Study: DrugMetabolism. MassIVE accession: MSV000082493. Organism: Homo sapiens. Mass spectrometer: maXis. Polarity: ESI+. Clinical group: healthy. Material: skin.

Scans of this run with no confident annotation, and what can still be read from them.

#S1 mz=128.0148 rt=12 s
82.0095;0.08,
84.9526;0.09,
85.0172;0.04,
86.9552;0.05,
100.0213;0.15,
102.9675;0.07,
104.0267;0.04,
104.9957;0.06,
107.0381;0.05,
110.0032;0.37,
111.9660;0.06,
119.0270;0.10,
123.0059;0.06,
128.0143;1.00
Mass differences fit H2O to 110.0032, CH2O2 to 82.0095.

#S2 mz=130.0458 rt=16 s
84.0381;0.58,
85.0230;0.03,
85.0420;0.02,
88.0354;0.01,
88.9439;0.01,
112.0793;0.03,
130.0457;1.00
Ion formula probably C3H9NNaO3+. This scan alone may not settle the call.

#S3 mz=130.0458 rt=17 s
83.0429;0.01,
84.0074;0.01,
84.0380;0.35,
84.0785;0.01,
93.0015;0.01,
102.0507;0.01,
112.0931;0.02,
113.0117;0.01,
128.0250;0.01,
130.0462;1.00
Ion formula probably C3H9NNaO3+. This scan alone may not settle the call.

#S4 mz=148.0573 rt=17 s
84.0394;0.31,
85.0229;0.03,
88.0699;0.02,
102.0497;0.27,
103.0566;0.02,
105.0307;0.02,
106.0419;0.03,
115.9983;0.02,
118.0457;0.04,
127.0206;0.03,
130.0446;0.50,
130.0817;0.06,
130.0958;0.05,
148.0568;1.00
Composition C3H11NNaO4+; not identified further. Another ion of the same compound would help confirm this.

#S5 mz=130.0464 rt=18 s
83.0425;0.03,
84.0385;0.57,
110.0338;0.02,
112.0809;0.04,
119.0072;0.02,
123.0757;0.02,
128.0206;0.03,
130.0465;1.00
Composition C3H9NNaO3+; not identified further. This scan alone may not settle the call.

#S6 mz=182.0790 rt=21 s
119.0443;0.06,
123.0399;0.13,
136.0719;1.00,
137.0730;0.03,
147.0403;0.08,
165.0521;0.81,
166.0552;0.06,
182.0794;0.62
Ion formula probably C9H12NO3+. This scan alone may not settle the call.

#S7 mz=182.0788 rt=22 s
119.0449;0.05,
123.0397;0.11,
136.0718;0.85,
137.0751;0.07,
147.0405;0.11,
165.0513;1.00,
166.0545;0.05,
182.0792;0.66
Ion formula probably C7H13NNaO3+. This scan alone may not settle the call. Estimated probability 0.75.
Peak formulas, by exact mass: 182.0792 precursor | 165.0513 C7H10NaO3+ loss of NH3 | 136.0718 C6H11NNaO+ loss of CH2O2 | 123.0397 C5H8NaO2+ loss of C2H5NO | 119.0449 C6H8NaO+ loss of CH5NO2

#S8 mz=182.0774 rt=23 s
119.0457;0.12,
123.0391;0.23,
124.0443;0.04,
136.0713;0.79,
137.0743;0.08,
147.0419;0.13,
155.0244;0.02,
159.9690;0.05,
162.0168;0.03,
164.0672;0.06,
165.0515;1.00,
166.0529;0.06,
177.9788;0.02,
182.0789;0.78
Ion formula probably C7H13NNaO3+. This scan alone may not settle the call. Estimated probability 0.74.
Peak formulas, by exact mass: 182.0789 precursor | 165.0515 C7H10NaO3+ loss of NH3 | 164.0672 C7H11NNaO2+ loss of H2O | 136.0713 C6H11NNaO+ loss of CH2O2 | 119.0457 C6H8NaO+ loss of CH5NO2

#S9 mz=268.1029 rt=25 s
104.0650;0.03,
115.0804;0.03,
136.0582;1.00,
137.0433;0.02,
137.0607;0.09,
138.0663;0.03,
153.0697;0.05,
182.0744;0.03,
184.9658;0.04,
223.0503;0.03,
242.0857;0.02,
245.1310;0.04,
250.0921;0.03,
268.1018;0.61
[M+H]+ of C10H13N5O4, probably Adenosine, Nc1ncnc2c1ncn2C1OC(CO)C(O)C1O. Estimated probability 0.79.
Chance of each structure for C10H13N5O4 [M+H]+: Adenosine, Nc1ncnc2c1ncn2C1OC(CO)C(O)C1O: 79% | other: 21%

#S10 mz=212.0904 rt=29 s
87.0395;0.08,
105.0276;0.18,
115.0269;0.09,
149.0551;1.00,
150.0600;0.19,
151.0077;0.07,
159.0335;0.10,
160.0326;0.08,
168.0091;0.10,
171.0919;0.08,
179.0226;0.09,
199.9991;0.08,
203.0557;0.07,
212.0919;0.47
Ion formula probably C10H14NO4+. This scan alone may not settle the call. Much of the strong signal is not assigned to this ion.

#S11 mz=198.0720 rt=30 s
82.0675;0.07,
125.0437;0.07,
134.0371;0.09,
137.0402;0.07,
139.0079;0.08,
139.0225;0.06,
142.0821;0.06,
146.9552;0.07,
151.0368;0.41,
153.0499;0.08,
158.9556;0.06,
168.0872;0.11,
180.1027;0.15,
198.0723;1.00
Ion formula probably C7H13NNaO4+. This scan alone may not settle the call.

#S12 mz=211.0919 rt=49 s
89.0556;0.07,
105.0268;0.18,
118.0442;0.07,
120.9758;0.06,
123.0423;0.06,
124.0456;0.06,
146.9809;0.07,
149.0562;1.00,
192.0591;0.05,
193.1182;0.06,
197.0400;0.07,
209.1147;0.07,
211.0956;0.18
Ion formula probably C9H16NaO4+. This scan alone may not settle the call. Estimated probability 0.75.
Peak formulas, by exact mass: 211.0956 precursor | 149.0562 C7H10NaO2+ loss of C2H6O2

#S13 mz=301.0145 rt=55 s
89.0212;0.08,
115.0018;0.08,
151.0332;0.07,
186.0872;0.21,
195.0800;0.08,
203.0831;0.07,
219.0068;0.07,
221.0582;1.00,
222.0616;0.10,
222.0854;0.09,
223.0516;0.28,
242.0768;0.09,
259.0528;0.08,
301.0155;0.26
Mass differences fit SO3 to 221.0582. By mass alone: 115.0018 C4H3O4+.

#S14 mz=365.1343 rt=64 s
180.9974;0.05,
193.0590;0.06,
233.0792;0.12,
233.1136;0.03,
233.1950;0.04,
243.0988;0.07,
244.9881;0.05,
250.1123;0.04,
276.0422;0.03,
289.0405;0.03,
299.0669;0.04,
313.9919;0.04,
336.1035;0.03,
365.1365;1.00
Ion formula probably C20H22NaO5+. Another ion of the same compound would help confirm this.

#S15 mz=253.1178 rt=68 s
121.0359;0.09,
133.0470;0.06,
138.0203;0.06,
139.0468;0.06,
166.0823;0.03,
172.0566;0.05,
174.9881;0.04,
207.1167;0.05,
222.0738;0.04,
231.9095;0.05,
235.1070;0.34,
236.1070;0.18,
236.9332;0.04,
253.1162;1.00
Ion formula probably C12H17N2O4+. This scan alone may not settle the call.

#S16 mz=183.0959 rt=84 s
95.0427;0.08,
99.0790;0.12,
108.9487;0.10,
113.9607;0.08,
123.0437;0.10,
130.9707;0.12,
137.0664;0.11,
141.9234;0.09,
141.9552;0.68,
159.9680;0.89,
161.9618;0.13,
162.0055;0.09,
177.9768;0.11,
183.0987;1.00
Reads as inorganic or metal-containing ion. This scan alone may not settle the call. Estimated probability 0.78.

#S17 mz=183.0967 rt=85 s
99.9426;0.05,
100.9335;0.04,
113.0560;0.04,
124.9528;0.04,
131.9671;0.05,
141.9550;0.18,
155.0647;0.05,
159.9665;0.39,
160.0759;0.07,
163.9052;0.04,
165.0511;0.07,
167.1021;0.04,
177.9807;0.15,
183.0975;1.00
Reads as inorganic or metal-containing ion. This scan alone may not settle the call. Estimated probability 0.65.

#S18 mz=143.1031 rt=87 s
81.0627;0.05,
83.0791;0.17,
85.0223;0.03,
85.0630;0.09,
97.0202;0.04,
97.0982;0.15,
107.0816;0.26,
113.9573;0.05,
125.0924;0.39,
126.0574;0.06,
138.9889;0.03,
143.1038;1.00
Ion formula probably C6H16NaO2+. Another ion of the same compound would help confirm this. Estimated probability 0.78.
Peak formulas, by exact mass: 143.1038 precursor | 125.0924 C6H14NaO+ loss of H2O

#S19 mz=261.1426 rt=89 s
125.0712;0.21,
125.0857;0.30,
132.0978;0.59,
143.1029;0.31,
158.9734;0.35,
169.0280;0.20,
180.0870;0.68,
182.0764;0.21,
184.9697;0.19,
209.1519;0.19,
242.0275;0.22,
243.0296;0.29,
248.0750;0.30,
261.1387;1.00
Composition C11H21N2O5+; not identified further. This scan alone may not settle the call.

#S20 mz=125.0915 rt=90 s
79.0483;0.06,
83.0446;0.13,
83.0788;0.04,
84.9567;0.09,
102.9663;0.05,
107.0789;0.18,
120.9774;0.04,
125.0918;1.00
Mass differences fit C3H6 to 83.0446, C2H6O to 79.0483.

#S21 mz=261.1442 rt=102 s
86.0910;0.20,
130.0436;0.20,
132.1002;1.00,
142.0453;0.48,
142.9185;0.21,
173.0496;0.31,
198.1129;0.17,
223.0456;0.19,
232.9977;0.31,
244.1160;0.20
Tentatively gamma-Glutamylleucine, CC(C)CC(NC(=O)CCC(N)C(=O)O)C(=O)O or a related isomer (C11H20N2O5, [M+H]+).

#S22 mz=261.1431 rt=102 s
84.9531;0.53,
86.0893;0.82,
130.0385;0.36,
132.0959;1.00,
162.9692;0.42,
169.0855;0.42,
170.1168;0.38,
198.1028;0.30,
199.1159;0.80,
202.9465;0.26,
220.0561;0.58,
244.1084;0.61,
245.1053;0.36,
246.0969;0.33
Ion formula probably C11H21N2O5+. This scan alone may not settle the call.

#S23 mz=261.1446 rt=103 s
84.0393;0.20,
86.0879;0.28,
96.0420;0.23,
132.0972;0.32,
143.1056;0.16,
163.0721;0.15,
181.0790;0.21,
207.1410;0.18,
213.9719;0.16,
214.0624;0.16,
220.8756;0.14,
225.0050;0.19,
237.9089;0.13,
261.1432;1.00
Ion formula probably C11H21N2O5+. This scan alone may not settle the call.

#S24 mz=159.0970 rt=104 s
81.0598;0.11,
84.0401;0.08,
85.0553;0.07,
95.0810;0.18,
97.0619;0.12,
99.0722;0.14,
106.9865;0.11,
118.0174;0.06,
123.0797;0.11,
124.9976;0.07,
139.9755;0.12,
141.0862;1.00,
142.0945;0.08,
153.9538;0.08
Mass differences fit H2O to 141.0862, CH2O2 + H2O to 95.0810.

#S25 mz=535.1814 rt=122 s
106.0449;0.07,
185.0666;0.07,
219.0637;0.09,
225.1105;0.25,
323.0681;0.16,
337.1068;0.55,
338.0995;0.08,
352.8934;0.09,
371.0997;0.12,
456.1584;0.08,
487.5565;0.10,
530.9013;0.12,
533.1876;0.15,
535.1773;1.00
Ion formula probably C25H26F3N4O6+. This scan alone may not settle the call. Estimated probability 0.76.
Peak formulas, by exact mass: 535.1773 precursor | 106.0449 C4H6F2N+

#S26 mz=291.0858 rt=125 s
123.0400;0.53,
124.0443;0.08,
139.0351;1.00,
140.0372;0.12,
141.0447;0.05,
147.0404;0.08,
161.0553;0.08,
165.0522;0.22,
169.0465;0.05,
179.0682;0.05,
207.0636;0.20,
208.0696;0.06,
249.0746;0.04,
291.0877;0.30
Composition C15H15O6+; not identified further. This scan alone may not settle the call. Much of the strong signal is not assigned to this ion.

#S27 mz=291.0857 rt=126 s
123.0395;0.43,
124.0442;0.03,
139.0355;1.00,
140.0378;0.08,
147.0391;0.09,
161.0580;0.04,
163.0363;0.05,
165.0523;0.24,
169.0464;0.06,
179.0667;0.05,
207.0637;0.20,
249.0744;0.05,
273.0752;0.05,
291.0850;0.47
Composition C15H15O6+; not identified further. This scan alone may not settle the call. Much of the strong signal is not assigned to this ion.

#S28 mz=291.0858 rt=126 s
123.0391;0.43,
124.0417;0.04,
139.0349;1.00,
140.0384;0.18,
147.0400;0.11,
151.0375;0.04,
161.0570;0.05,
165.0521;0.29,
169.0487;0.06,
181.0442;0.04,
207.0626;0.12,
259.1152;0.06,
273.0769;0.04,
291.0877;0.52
Composition C15H15O6+; not identified further. This scan alone may not settle the call. Much of the strong signal is not assigned to this ion.

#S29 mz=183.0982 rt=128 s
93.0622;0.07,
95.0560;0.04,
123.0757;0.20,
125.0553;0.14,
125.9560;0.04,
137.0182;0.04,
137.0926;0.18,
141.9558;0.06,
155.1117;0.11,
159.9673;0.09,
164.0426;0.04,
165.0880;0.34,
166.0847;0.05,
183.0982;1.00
Ion formula probably C8H16NaO3+. Another ion of the same compound would help confirm this.
